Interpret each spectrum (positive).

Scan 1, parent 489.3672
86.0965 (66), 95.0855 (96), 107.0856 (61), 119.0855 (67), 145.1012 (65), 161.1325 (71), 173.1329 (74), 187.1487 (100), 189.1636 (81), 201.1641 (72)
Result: Low-mass fragments fit 173.1329 C13H17+, 161.1325 C12H17+, 145.1012 C11H13+, 119.0855 C9H11+, 107.0856 C8H11+, 95.0855 C7H11+, 86.0965 C5H12N+. Commonly read as 86.0965 (leucine or isoleucine immonium), though other structures fit. Ranked ion formulas (unconfirmed): C29H49N2O4+ 0.32. Retention 273 s.

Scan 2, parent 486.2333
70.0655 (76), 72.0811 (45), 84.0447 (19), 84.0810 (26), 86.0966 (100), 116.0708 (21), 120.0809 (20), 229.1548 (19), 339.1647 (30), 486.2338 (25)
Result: Low-mass fragments fit 116.0708 C5H10NO2+, 86.0966 C5H12N+, 84.0810 C5H10N+, 84.0447 C4H6NO+, 72.0811 C4H10N+, 70.0655 C4H8N+. Commonly read as 86.0966 (leucine or isoleucine immonium), 84.0810 (lysine or pipecolate immonium), 84.0447 (glutamate or glutamine fragment), though other structures fit. Retention 133 s.

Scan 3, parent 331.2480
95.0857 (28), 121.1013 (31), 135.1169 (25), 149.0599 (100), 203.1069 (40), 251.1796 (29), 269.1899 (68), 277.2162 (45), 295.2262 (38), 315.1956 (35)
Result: Best ion formula, uncertain: C18H35O5+. Confidence 0.55. Retention 240 s.
Peak assignments: 295.2262 = C18H31O3+; 277.2162 = C18H29O2+; 149.0599 = C9H9O2+; 135.1169 = C10H15+; 121.1013 = C9H13+; 95.0857 = C7H11+

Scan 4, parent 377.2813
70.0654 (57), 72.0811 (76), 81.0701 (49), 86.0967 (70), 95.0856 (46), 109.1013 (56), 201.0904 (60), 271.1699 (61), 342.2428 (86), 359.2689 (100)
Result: Best ion formula, uncertain: C22H37N2O3+. A better scan would help confirm this. Confidence 0.73. Retention 195 s.
Peak assignments: 359.2689 = C22H35N2O2+; 342.2428 = C22H32NO2+; 201.0904 = C13H13O2+; 109.1013 = C8H13+; 95.0856 = C7H11+; 86.0967 = C5H12N+; 81.0701 = C6H9+; 72.0811 = C4H10N+; 70.0654 = C4H8N+

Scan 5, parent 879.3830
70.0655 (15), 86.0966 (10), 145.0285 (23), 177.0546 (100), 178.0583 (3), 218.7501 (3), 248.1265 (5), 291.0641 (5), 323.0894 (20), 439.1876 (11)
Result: Low-mass fragments fit 86.0966 C5H12N+, 70.0655 C4H8N+. Retention 214 s.

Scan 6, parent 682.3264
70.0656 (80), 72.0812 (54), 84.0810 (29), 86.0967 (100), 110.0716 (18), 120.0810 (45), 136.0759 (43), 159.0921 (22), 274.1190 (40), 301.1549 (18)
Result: Low-mass fragments fit 159.0921 C10H11N2+, 136.0759 C8H10NO+, 86.0967 C5H12N+, 84.0810 C5H10N+, 72.0812 C4H10N+, 70.0656 C4H8N+. Commonly read as 159.0921 (tryptophan immonium), 136.0759 (tyrosine immonium), 86.0967 (leucine or isoleucine immonium), though other structures fit. Retention 151 s.

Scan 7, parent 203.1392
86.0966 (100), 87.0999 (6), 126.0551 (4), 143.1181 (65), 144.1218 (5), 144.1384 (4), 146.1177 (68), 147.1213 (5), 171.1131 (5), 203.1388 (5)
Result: Tentatively methyl (2S)-2-[(2-aminoacetyl)amino]-4-methylpentanoate, COC(=O)C(CC(C)C)NC(=O)CN or a related isomer (C9H18N2O3, [M+H]+). Confidence 0.65. Retention 106 s.
Structure candidates for C9H18N2O3 [M+H]+, most likely first: methyl (2S)-2-[(2-aminoacetyl)amino]-4-methylpentanoate, COC(=O)C(CC(C)C)NC(=O)CN 65%; methyl (2S,3S)-2-[(2-aminoacetyl)amino]-3-methylpentanoate, CCC(C)C(NC(=O)CN)C(=O)OC 3%; not listed 32%
Peak assignments: 203.1388 = C9H19N2O3+ precursor; 171.1131 = C8H15N2O2+; 146.1177 = C7H16NO2+; 144.1384 = C8H18NO+; 143.1181 = C7H15N2O+; 86.0966 = C5H12N+

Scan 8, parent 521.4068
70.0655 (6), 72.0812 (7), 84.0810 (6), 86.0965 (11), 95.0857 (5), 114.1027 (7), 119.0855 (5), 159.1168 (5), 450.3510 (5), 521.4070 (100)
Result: Low-mass fragments fit 159.1168 C12H15+, 119.0855 C9H11+, 95.0857 C7H11+, 86.0965 C5H12N+, 84.0810 C5H10N+, 72.0812 C4H10N+, 70.0655 C4H8N+. Commonly read as 86.0965 (leucine or isoleucine immonium), 84.0810 (lysine or pipecolate immonium), 70.0655 (proline immonium), though other structures fit. Ranked ion formulas (unconfirmed): C29H53N4O4+ 0.17. Retention 215 s.

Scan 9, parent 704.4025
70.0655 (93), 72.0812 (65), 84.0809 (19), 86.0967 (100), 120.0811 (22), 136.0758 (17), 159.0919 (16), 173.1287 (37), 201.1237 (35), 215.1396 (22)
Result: Low-mass fragments fit 159.0919 C10H11N2+, 86.0967 C5H12N+, 84.0809 C5H10N+, 72.0812 C4H10N+, 70.0655 C4H8N+. Commonly read as 159.0919 (tryptophan immonium), 86.0967 (leucine or isoleucine immonium), 84.0809 (lysine or pipecolate immonium), though other structures fit. Retention 147 s.

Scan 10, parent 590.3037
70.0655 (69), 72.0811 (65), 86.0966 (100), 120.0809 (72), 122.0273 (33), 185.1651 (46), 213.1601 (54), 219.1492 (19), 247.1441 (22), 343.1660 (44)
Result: Low-mass fragments fit 86.0966 C5H12N+, 72.0811 C4H10N+, 70.0655 C4H8N+. Commonly read as 86.0966 (leucine or isoleucine immonium), 70.0655 (proline immonium), though other structures fit. Retention 201 s.

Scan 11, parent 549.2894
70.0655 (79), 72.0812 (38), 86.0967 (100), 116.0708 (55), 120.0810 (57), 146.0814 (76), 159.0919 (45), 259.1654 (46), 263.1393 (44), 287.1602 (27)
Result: Likely formula C27H40N4O8 ([M+H]+, ion C27H41N4O8+). Confidence 0.70. Retention 161 s.
Peak assignments: 287.1602 = C13H23N2O5+; 263.1393 = C14H19N2O3+; 259.1654 = C12H23N2O4+; 159.0919 = C10H11N2+; 146.0814 = C6H12NO3+; 116.0708 = C5H10NO2+; 86.0967 = C5H12N+; 72.0812 = C4H10N+; 70.0655 = C4H8N+

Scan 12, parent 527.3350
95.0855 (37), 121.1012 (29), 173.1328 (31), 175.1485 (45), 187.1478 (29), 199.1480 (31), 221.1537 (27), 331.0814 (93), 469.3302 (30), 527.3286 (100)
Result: Low-mass fragments fit 173.1328 C13H17+, 121.1012 C9H13+, 95.0855 C7H11+. Retention 233 s.

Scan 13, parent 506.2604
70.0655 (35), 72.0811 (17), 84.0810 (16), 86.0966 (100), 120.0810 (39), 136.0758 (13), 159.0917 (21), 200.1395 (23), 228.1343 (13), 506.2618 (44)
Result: Low-mass fragments fit 159.0917 C10H11N2+, 86.0966 C5H12N+, 84.0810 C5H10N+, 72.0811 C4H10N+, 70.0655 C4H8N+. Commonly read as 159.0917 (tryptophan immonium), 86.0966 (leucine or isoleucine immonium), 84.0810 (lysine or pipecolate immonium), though other structures fit. Retention 171 s.

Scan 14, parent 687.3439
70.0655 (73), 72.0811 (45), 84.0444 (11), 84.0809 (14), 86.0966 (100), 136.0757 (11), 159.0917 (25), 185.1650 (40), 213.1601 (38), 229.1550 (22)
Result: Low-mass fragments fit 159.0917 C10H11N2+, 86.0966 C5H12N+, 84.0809 C5H10N+, 84.0444 C4H6NO+, 72.0811 C4H10N+, 70.0655 C4H8N+. Commonly read as 159.0917 (tryptophan immonium), 86.0966 (leucine or isoleucine immonium), 70.0655 (proline immonium), though other structures fit. Retention 145 s.

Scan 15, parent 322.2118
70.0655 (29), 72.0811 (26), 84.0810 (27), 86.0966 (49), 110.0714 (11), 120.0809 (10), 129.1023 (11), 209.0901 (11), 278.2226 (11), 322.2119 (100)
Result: Likely formula C17H27N3O3 ([M+H]+, ion C17H28N3O3+). Confidence 0.72. Retention 96 s.
Peak assignments: 322.2119 = C17H28N3O3+ precursor; 278.2226 = C16H28N3O+; 110.0714 = C5H8N3+; 86.0966 = C5H12N+; 84.0810 = C5H10N+; 72.0811 = C4H10N+; 70.0655 = C4H8N+

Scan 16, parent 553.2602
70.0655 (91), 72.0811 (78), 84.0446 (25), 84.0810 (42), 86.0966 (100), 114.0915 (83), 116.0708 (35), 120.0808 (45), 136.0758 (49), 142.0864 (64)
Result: Low-mass fragments fit 116.0708 C5H10NO2+, 86.0966 C5H12N+, 84.0810 C5H10N+, 84.0446 C4H6NO+, 72.0811 C4H10N+, 70.0655 C4H8N+. Commonly read as 86.0966 (leucine or isoleucine immonium), 84.0810 (lysine or pipecolate immonium), 84.0446 (glutamate or glutamine fragment), though other structures fit. Retention 130 s.

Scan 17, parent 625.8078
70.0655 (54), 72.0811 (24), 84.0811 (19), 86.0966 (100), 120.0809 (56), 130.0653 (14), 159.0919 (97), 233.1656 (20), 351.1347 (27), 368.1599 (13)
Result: Low-mass fragments fit 159.0919 C10H11N2+, 130.0653 C9H8N+, 86.0966 C5H12N+, 84.0811 C5H10N+, 72.0811 C4H10N+, 70.0655 C4H8N+. Commonly read as 159.0919 (tryptophan immonium), 86.0966 (leucine or isoleucine immonium), 84.0811 (lysine or pipecolate immonium), though other structures fit. Retention 192 s.

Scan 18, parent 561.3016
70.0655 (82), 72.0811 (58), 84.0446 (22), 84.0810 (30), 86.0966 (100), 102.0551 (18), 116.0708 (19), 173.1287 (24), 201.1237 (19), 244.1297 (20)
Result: Low-mass fragments fit 116.0708 C5H10NO2+, 102.0551 C4H8NO2+, 86.0966 C5H12N+, 84.0810 C5H10N+, 84.0446 C4H6NO+, 72.0811 C4H10N+, 70.0655 C4H8N+. Commonly read as 86.0966 (leucine or isoleucine immonium), 84.0810 (lysine or pipecolate immonium), 84.0446 (glutamate or glutamine fragment), though other structures fit. Ranked ion formulas (unconfirmed): C26H45N2O11+ 0.25. Retention 126 s.

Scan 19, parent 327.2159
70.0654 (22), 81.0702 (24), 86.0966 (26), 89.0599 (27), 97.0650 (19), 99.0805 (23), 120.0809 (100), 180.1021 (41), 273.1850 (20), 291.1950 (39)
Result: Precursor loses 2 H2O to 291.1950, 3 H2O to 273.1850. Low-mass fragments fit 97.0650 C6H9O+, 89.0599 C4H9O2+, 86.0966 C5H12N+, 81.0702 C6H9+, 70.0654 C4H8N+. Commonly read as 89.0599 (polyethylene glycol unit), 86.0966 (leucine or isoleucine immonium), 70.0654 (proline immonium), though other structures fit. Retention 179 s.

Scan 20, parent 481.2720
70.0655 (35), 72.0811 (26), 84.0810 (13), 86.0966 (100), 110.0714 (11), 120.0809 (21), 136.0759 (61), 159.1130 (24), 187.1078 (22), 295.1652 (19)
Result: Low-mass fragments fit 86.0966 C5H12N+, 84.0810 C5H10N+, 72.0811 C4H10N+, 70.0655 C4H8N+. Commonly read as 86.0966 (leucine or isoleucine immonium), 70.0655 (proline immonium), though other structures fit. Ranked ion formulas (unconfirmed): C25H41N2O5S+ 0.10. Retention 129 s.

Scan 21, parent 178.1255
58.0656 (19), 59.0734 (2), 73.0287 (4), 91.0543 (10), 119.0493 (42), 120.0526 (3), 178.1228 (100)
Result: Likely formula C11H15NO ([M+H]+, ion C11H16NO+). Confidence 0.90. Retention 251 s.
Peak assignments: 178.1228 = C11H16NO+ precursor; 119.0493 = C8H7O+; 91.0543 = C7H7+; 58.0656 = C3H8N+

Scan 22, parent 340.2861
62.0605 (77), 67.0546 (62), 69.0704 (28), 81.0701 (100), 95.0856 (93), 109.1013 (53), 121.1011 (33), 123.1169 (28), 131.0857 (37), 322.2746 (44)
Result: Tentatively the lipid NAE 18:2;O (C20H37NO3, [M+H]+). Confidence 0.53. Retention 307 s.
Peak assignments: 322.2746 = C20H36NO2+; 131.0857 = C10H11+; 123.1169 = C9H15+; 121.1011 = C9H13+; 109.1013 = C8H13+; 95.0856 = C7H11+; 81.0701 = C6H9+; 69.0704 = C5H9+; 67.0546 = C5H7+; 62.0605 = C2H8NO+

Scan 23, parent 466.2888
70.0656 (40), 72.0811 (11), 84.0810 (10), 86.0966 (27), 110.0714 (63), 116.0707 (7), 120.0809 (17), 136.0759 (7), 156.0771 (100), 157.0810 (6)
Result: Best ion formula, uncertain: C24H40N3O6+. Confidence 0.53. Retention 173 s.
Peak assignments: 156.0771 = C6H10N3O2+; 136.0759 = C8H10NO+; 116.0707 = C5H10NO2+; 110.0714 = C5H8N3+; 86.0966 = C5H12N+; 84.0810 = C5H10N+; 72.0811 = C4H10N+; 70.0656 = C4H8N+

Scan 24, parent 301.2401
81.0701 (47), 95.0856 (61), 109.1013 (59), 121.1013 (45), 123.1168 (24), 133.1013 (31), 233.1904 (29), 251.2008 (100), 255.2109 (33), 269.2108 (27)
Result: Low-mass fragments fit 123.1168 C9H15+, 109.1013 C8H13+, 95.0856 C7H11+, 81.0701 C6H9+. Retention 291 s.

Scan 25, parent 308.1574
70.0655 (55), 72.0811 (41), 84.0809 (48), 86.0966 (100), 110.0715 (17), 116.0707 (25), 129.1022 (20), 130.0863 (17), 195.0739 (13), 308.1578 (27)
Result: Best ion formula, uncertain: C13H23N3NaO4+. This spectrum alone may not be enough to confirm it. Confidence 0.51. Retention 91 s.
Peak assignments: 308.1578 = C13H23N3NaO4+ precursor; 195.0739 = C7H12N2NaO3+; 130.0863 = C6H12NO2+; 116.0707 = C5H10NO2+; 110.0715 = C5H8N3+; 86.0966 = C5H12N+; 84.0809 = C5H10N+; 72.0811 = C4H10N+; 70.0655 = C4H8N+

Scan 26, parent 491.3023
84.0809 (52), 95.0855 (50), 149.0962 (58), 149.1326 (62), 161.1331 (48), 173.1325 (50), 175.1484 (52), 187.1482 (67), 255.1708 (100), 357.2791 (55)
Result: Low-mass fragments fit 173.1325 C13H17+, 161.1331 C12H17+, 149.1326 C11H17+, 95.0855 C7H11+, 84.0809 C5H10N+. Commonly read as 84.0809 (lysine or pipecolate immonium), though other structures fit. Retention 256 s.

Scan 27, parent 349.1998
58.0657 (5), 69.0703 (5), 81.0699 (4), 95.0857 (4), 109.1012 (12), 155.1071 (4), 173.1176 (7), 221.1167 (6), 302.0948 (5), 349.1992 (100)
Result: Low-mass fragments fit 155.1071 C9H15O2+, 109.1012 C8H13+, 95.0857 C7H11+, 81.0699 C6H9+, 69.0703 C5H9+, 58.0657 C3H8N+. Retention 245 s.

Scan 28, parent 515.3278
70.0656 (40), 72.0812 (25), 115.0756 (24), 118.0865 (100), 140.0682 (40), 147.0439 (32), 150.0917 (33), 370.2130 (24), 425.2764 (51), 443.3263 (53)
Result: Low-mass fragments fit 150.0917 C9H12NO+, 118.0865 C5H12NO2+, 115.0756 C6H11O2+, 72.0812 C4H10N+, 70.0656 C4H8N+. Commonly read as 70.0656 (proline immonium), though other structures fit. Retention 234 s.

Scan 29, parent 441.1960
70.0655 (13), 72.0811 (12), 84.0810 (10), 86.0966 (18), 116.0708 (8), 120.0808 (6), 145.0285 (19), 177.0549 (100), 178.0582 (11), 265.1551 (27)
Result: Low-mass fragments fit 116.0708 C5H10NO2+, 86.0966 C5H12N+, 84.0810 C5H10N+, 72.0811 C4H10N+, 70.0655 C4H8N+. Commonly read as 86.0966 (leucine or isoleucine immonium), though other structures fit. Retention 190 s.

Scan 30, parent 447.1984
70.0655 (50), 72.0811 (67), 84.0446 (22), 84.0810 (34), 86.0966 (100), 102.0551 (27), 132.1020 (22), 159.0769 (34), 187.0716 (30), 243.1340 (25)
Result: Best ion formula, uncertain: C19H31N2O10+. This spectrum alone may not be enough to confirm it. Confidence 0.67. Retention 92 s.
Peak assignments: 243.1340 = C11H19N2O4+; 187.0716 = C7H11N2O4+; 159.0769 = C6H11N2O3+; 132.1020 = C6H14NO2+; 102.0551 = C4H8NO2+; 86.0966 = C5H12N+; 84.0810 = C5H10N+; 84.0446 = C4H6NO+; 72.0811 = C4H10N+; 70.0655 = C4H8N+

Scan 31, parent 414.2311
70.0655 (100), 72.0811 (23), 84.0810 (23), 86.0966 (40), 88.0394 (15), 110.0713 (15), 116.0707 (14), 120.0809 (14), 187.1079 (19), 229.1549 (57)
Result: Low-mass fragments fit 116.0707 C5H10NO2+, 110.0713 C5H8N3+, 88.0394 C3H6NO2+, 86.0966 C5H12N+, 84.0810 C5H10N+, 72.0811 C4H10N+, 70.0655 C4H8N+. Commonly read as 110.0713 (histidine immonium), 86.0966 (leucine or isoleucine immonium), 84.0810 (lysine or pipecolate immonium), though other structures fit. Retention 96 s.

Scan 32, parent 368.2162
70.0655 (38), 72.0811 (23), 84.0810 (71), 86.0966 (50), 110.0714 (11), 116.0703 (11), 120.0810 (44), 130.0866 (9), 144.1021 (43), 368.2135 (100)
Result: Low-mass fragments fit 130.0866 C6H12NO2+, 116.0703 C5H10NO2+, 86.0966 C5H12N+, 84.0810 C5H10N+, 72.0811 C4H10N+, 70.0655 C4H8N+. Commonly read as 86.0966 (leucine or isoleucine immonium), 84.0810 (lysine or pipecolate immonium), 70.0655 (proline immonium), though other structures fit. Retention 166 s.

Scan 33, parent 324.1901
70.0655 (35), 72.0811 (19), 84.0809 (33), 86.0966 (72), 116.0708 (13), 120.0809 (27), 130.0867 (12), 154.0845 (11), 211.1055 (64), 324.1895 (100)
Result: Low-mass fragments fit 130.0867 C6H12NO2+, 116.0708 C5H10NO2+, 86.0966 C5H12N+, 84.0809 C5H10N+, 72.0811 C4H10N+, 70.0655 C4H8N+. Commonly read as 86.0966 (leucine or isoleucine immonium), 84.0809 (lysine or pipecolate immonium), 70.0655 (proline immonium), though other structures fit. Retention 136 s.

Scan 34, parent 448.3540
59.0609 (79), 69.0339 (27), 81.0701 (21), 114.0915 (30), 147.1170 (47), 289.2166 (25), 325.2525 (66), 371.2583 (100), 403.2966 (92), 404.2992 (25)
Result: Precursor loses C2H7N to 403.2966. Low-mass fragments fit 147.1170 C11H15+, 81.0701 C6H9+, 69.0339 C4H5O+, 59.0609 C2H7N2+. Ranked ion formulas (unconfirmed): C26H46N3O3+ 0.32. Retention 288 s.

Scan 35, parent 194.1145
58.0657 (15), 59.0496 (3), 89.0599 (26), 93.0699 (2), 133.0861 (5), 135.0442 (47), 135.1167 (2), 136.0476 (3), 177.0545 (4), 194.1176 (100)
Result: Low-mass fragments fit 133.0861 C6H13O3+, 89.0599 C4H9O2+, 59.0496 C3H7O+, 58.0657 C3H8N+. Commonly read as 89.0599 (polyethylene glycol unit), though other structures fit. Retention 287 s.

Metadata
Organism: Mus musculus
MS platform: QExactive
Time: 2 weeks
Material: feces
Strain: DBA/2J
Data set: Mouse Paroxetine administration
Accession: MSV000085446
